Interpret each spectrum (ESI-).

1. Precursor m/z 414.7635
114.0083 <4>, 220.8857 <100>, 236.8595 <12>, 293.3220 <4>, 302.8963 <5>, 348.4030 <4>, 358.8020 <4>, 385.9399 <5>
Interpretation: Likely inorganic or metal-containing ion. (p = 0.80). RT 19.7 min. Collision energy 35.

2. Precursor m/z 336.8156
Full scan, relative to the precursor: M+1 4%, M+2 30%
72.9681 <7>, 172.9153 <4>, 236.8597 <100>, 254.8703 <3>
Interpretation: Likely inorganic or metal-containing ion. (p = 0.80). RT 19.4 min. Collision energy 35.

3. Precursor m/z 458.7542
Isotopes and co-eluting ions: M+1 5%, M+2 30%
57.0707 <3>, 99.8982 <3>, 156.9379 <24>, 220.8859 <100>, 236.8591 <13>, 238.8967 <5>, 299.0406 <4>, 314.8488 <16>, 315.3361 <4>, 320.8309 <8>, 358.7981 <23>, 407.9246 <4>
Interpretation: Likely inorganic or metal-containing ion. (p = 0.80). RT 19.6 min. Collision energy 35.

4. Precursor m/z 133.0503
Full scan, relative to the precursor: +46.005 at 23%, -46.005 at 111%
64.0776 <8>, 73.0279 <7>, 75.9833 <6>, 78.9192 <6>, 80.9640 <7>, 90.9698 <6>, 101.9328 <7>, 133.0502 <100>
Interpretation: Ion formula C5H9O4-; adduct and structure open. This scan alone may not settle the call. RT 19.2 min. Collision energy 35.

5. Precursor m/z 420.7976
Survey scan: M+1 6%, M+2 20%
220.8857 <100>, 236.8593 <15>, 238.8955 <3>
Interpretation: Likely inorganic or metal-containing ion. (p = 0.80). RT 19.6 min. Collision energy 35.

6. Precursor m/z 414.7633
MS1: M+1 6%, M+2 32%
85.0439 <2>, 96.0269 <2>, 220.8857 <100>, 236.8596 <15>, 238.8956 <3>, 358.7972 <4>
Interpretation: Likely inorganic or metal-containing ion. (p = 0.80). RT 19.1 min. Collision energy 35.

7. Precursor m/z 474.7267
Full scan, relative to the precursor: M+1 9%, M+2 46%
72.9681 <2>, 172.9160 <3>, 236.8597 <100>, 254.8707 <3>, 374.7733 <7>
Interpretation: Likely inorganic or metal-containing ion. This scan alone may not settle the call. (p = 0.78). RT 19.0 min. Collision energy 35.

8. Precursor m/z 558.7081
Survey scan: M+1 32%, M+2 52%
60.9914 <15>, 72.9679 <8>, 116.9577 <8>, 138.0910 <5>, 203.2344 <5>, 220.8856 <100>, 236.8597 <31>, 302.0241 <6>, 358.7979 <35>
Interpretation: Likely inorganic or metal-containing ion. (p = 0.80). RT 19.1 min. Collision energy 35.

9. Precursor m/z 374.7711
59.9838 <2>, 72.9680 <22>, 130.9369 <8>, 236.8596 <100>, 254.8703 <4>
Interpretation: Likely inorganic or metal-containing ion. (p = 0.80). RT 19.1 min. Collision energy 35.

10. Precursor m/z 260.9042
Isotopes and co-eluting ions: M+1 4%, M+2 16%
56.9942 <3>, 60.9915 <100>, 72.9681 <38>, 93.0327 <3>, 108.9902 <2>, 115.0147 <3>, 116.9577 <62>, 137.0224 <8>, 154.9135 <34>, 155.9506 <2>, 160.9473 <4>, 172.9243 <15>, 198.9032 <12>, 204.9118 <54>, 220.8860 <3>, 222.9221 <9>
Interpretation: Likely inorganic or metal-containing ion. (p = 0.80). RT 19.3 min. Collision energy 35.

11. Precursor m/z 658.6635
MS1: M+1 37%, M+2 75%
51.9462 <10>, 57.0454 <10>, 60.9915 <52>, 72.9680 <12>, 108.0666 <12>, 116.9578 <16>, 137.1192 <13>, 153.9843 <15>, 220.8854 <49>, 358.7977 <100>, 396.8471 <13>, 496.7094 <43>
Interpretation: Likely inorganic or metal-containing ion. (p = 0.80). RT 19.2 min. Collision energy 35.

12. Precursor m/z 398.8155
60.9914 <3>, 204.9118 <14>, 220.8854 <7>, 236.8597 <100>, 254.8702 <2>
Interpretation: Likely inorganic or metal-containing ion. (p = 0.80). RT 19.3 min. Collision energy 35.

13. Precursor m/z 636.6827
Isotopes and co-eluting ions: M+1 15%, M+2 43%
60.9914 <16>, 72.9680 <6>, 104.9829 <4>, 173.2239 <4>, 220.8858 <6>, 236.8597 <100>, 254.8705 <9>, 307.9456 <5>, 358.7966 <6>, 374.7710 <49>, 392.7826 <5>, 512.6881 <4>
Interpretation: Likely inorganic or metal-containing ion. (p = 0.80). RT 19.3 min. Collision energy 35.

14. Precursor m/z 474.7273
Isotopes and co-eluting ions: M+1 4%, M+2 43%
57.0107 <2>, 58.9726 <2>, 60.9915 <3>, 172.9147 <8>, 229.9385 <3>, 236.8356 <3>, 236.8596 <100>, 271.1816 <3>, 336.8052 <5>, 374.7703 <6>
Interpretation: Likely inorganic or metal-containing ion. (p = 0.80). RT 19.5 min. Collision energy 35.

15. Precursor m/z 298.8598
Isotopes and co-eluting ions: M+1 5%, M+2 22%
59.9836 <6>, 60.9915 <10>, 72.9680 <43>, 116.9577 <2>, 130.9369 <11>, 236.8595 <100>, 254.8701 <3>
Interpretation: Likely inorganic or metal-containing ion. (p = 0.80). RT 18.9 min. Collision energy 35.

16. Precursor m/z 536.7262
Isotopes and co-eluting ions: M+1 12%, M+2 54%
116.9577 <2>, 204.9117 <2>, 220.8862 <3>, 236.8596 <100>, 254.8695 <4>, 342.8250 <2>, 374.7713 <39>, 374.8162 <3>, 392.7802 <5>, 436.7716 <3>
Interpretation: Likely inorganic or metal-containing ion. (p = 0.80). RT 19.1 min. Collision energy 35.

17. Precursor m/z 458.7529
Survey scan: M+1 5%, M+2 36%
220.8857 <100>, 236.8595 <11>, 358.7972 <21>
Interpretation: Likely inorganic or metal-containing ion. (p = 0.80). RT 18.9 min. Collision energy 35.

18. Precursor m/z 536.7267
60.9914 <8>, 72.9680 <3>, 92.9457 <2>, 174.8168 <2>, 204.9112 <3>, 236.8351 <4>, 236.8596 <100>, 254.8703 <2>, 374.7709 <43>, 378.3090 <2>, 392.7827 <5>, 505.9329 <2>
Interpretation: Likely inorganic or metal-containing ion. (p = 0.80). RT 19.5 min. Collision energy 35.

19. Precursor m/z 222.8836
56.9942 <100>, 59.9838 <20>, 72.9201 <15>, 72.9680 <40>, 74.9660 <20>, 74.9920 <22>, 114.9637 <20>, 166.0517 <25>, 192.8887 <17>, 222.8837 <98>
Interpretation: Likely inorganic or metal-containing ion. This scan alone may not settle the call. (p = 0.66). RT 19.7 min. Collision energy 35.

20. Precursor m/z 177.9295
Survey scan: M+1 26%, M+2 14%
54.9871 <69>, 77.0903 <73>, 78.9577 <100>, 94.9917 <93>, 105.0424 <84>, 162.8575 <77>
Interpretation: Likely inorganic or metal-containing ion. This scan alone may not settle the call. (p = 0.78). RT 19.0 min. Collision energy 35.

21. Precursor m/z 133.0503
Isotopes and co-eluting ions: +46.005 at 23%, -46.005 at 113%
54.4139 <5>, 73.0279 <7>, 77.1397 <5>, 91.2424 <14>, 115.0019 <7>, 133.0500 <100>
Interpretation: Ion formula probably C5H9O4-. This scan alone may not settle the call. RT 19.6 min. Collision energy 35.

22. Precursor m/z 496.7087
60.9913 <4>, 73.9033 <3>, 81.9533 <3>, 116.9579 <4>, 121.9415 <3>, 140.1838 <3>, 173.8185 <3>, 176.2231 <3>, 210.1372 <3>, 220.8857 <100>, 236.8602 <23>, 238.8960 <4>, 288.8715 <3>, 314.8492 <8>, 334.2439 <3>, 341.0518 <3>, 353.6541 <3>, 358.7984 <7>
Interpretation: Likely inorganic or metal-containing ion. (p = 0.80). RT 19.5 min. Collision energy 35.

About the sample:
Organism: Mus musculus
Instrument: Thermo Q Exactive Orbitrap
Preparation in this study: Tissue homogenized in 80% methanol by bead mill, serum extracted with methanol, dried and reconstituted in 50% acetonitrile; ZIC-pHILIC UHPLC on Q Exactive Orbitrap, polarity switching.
Sample: material: fetal brain; health: normal pregnancy (euglycemic); treatment: 13C-glucose infusion of dam for 3 hours; time: embryonic day 18; genotype: wild type dam
Data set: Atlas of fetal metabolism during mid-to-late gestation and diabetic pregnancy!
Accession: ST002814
